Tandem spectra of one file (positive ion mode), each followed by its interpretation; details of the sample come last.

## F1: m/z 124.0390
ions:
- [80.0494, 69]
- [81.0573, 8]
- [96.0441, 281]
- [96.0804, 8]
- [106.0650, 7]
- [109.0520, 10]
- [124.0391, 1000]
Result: Likely formula C6H5NO2 ([M+H]+, ion C6H6NO2+). tR 0.4 min.
Possible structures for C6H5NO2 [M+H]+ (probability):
5-iminocyclohex-3-ene-1,2-dione, N=C1C=CC(=O)C(=O)C1: 0.06
6-iminocyclohex-3-ene-1,2-dione, N=C1CC=CC(=O)C1=O: 0.06
none of these: 0.88
Fragment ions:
124.0391: C6H6NO2+ precursor
96.0441: C5H6NO+
80.0494: C5H6N+

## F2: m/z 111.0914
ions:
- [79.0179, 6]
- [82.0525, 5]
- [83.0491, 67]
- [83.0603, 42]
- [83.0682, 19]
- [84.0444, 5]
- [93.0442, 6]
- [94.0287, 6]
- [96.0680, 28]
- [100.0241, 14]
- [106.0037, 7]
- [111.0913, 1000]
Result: Composition C6H11N2+; not identified further. tR 0.4 min.

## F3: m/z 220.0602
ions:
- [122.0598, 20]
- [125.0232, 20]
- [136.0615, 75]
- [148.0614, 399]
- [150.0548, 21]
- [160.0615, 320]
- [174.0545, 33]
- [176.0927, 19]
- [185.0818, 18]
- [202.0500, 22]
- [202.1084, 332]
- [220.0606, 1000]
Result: By mass alone: 125.0232 C6H5O3+. tR 0.4 min.

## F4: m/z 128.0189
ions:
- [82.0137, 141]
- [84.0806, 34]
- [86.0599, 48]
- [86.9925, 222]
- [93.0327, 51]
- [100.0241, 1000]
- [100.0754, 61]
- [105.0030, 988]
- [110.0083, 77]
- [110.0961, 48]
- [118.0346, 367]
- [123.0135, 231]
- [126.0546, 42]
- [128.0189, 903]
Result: Reads as magnesium adduct ion (MgC3H6NO3+). tR 0.3 min.

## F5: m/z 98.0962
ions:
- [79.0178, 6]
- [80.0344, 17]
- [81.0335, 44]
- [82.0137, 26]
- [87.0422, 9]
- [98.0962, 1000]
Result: Tentative composition C6H12N+. tR 0.4 min.

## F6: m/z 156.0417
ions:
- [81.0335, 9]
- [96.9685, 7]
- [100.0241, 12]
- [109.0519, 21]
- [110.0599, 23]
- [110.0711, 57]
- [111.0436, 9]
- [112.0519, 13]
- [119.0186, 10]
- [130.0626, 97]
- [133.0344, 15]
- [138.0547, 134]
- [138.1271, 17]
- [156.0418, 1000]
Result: Tentative composition C5H11KNO2+. This ion alone may not settle the call. tR 0.3 min.

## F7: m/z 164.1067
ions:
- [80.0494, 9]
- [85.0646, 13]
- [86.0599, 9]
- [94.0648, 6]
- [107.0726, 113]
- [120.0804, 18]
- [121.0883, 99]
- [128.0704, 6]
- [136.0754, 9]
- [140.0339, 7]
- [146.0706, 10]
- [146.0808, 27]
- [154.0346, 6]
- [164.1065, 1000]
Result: Likely formula C10H13NO ([M+H]+, ion C10H14NO+). tR 0.4 min.
Possible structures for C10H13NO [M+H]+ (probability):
1-(5-ethyl-2-pyridinyl)propan-2-one, CCc1ccc(CC(C)=O)nc1: 0.12
none of these: 0.88
Fragment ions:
164.1065: C10H14NO+ precursor
136.0754: C8H10NO+
121.0883: C8H11N+•
120.0804: C8H10N+
107.0726: C7H9N+•
94.0648: C6H8N+
86.0599: C4H8NO+
85.0646: C5H9O+
80.0494: C5H6N+

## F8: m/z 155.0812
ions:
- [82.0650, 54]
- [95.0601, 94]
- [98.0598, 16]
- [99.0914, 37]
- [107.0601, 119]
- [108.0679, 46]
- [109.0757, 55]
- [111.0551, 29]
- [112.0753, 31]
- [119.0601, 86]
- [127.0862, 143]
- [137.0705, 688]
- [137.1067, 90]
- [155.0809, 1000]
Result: Likely formula C7H10N2O2 ([M+H]+, ion C7H11N2O2+). A better scan would help confirm this. tR 0.4 min.
Fragment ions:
155.0809: C7H11N2O2+ precursor
137.0705: C7H9N2O+
127.0862: C6H11N2O+
119.0601: C7H7N2+
112.0753: C6H10NO+
111.0551: C5H7N2O+
109.0757: C6H9N2+
107.0601: C6H7N2+
99.0914: C5H11N2+
95.0601: C5H7N2+
82.0650: C5H8N+

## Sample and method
Mass spectrometer: Q Exactive
Preparation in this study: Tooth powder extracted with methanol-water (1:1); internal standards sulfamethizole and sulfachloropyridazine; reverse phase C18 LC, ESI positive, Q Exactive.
This injection: material: coffee stain extract; method: C18 reverse phase, ESI positive, Q Exactive; run type: standard; extract: methanol-water (1:1)
Data set: phase2 1000 teeth
MassIVE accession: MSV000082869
